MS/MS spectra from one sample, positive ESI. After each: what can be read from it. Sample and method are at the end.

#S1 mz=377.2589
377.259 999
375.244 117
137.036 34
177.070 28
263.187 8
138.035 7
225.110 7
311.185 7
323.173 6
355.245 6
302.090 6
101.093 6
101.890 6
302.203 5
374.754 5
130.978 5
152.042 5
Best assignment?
Formula candidates: C25H33N2O+, score 0.10. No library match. Retention 6.7 min.

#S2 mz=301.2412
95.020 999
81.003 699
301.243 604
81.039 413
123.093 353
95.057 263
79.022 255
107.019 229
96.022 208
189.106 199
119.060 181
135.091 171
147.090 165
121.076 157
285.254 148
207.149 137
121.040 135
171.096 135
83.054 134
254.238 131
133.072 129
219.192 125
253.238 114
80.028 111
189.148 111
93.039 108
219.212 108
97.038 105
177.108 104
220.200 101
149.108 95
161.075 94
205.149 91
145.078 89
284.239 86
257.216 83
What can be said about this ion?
No confident formula. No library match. Retention 6.9 min.

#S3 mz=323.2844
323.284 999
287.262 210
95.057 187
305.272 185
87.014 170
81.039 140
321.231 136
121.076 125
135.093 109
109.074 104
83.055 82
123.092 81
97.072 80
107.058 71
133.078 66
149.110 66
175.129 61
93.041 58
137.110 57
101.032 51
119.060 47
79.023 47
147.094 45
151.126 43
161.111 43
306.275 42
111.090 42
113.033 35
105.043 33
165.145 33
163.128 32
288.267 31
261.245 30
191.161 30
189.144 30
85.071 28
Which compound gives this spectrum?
Losses from the precursor: H2O to 305.272, 2 H2O to 287.262. By mass alone: 123.092 C7H11N2+, 121.076 C7H9N2+, 119.060 C7H7N2+. No confident formula. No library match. Retention 6.5 min.

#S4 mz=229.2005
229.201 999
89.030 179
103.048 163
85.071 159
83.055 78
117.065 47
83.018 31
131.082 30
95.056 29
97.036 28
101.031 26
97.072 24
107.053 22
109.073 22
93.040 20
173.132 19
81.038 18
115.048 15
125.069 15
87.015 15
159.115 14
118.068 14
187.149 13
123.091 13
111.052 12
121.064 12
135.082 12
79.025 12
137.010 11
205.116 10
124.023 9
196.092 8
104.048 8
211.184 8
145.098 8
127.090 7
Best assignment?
No confident formula. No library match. Retention 6.8 min.

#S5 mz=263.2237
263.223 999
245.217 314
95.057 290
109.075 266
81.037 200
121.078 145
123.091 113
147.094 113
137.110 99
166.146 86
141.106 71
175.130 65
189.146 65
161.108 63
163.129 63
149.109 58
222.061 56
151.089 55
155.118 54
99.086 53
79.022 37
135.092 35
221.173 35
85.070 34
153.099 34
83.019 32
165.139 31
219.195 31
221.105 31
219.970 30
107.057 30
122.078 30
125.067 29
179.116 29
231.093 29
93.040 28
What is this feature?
By mass alone: 165.139 C10H17N2+, 123.091 C7H11N2+. No confident formula. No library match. Retention 6.7 min.

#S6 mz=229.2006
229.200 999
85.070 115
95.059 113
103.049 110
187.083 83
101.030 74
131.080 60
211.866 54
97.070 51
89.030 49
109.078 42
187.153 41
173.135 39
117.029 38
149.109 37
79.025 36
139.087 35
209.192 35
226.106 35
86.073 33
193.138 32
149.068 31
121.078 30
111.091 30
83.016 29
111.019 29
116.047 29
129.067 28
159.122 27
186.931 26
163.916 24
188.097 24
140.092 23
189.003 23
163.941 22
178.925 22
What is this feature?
Losses from the precursor: C3H6 to 187.153. By mass alone: 111.091 C6H11N2+. No confident formula. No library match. Retention 6.8 min.

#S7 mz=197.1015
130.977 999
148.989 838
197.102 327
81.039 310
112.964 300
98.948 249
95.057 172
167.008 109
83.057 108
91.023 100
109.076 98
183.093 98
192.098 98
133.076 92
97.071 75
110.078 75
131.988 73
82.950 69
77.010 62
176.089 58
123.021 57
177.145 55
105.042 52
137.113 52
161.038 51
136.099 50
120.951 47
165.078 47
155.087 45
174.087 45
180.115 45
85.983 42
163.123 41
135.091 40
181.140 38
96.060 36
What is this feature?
By mass alone: 109.076 C6H9N2+. No confident formula. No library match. Retention 6.7 min.

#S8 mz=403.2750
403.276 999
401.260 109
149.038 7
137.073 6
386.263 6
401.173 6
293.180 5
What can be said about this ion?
Formula candidates: C27H35N2O+, score 0.09. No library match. Retention 6.9 min.

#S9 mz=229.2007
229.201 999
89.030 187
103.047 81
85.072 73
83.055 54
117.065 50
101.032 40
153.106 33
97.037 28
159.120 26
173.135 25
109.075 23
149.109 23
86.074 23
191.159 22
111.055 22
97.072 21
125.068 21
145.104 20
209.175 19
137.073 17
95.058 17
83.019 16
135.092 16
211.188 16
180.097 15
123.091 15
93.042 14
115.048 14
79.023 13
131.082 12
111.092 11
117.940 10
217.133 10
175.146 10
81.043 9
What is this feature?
No confident formula. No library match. Retention 6.8 min.

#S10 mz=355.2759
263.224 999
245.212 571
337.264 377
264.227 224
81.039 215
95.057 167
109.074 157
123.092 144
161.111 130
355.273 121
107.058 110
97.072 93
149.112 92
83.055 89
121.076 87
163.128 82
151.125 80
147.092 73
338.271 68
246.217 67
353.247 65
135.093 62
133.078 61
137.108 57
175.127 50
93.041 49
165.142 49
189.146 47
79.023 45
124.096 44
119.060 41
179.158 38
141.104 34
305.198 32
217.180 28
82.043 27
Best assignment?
Losses from the precursor: H2O to 337.264. By mass alone: 123.092 C7H11N2+, 121.076 C7H9N2+. No confident formula. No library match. Retention 6.7 min.

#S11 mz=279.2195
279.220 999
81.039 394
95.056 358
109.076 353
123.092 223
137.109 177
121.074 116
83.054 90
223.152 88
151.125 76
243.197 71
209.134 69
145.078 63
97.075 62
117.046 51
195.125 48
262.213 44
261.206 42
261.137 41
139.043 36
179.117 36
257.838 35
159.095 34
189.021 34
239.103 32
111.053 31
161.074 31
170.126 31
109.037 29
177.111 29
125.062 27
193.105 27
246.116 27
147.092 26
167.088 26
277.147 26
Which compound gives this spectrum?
Losses from the precursor: 2 H2O to 243.197. By mass alone: 147.092 C9H11N2+, 123.092 C7H11N2+. No confident formula. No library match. Retention 6.8 min.

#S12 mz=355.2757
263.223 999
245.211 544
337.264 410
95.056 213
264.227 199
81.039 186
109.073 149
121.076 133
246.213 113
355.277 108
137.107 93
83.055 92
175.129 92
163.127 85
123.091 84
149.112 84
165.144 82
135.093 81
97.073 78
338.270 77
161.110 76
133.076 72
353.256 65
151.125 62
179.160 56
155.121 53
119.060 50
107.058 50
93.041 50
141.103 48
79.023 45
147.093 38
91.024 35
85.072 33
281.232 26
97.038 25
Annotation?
Losses from the precursor: H2O to 337.264. By mass alone: 137.107 C8H13N2+, 133.076 C8H9N2+, 123.091 C7H11N2+, 121.076 C7H9N2+, 119.060 C7H7N2+. No confident formula. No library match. Retention 6.7 min.

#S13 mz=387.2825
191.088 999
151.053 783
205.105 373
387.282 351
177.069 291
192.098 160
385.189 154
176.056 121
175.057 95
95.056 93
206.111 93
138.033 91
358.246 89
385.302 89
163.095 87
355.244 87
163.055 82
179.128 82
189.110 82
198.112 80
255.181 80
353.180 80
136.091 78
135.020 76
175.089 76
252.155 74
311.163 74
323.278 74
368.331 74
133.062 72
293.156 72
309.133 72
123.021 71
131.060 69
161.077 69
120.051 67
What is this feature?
By mass alone: 131.060 C8H7N2+. No confident formula. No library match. Retention 6.7 min.

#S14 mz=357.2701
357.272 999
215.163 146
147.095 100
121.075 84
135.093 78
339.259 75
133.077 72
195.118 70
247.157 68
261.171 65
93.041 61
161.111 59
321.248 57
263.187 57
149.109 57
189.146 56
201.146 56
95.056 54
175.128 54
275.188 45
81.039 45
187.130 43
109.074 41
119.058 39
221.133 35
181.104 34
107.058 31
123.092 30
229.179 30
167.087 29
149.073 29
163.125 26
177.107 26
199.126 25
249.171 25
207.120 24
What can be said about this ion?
Losses from the precursor: H2O to 339.259, 2 H2O to 321.248. By mass alone: 123.092 C7H11N2+. No confident formula. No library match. Retention 6.5 min.

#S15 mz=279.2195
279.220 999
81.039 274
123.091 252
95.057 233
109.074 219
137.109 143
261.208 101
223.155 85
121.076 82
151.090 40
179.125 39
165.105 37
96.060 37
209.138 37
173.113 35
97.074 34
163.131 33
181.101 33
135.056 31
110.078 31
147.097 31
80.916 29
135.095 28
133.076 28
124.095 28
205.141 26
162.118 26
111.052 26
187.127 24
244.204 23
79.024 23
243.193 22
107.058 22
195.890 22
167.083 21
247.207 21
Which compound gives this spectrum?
Losses from the precursor: H2O to 261.208, C4H8 to 223.155. By mass alone: 123.091 C7H11N2+, 121.076 C7H9N2+. No confident formula. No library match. Retention 6.8 min.

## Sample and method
Source: Homo sapiens
MS platform: maXis
Sample: treatment: storage in 95% ethanol; material: feces on swab
Dataset: 20200205 FecalKit LCMS Evaluation
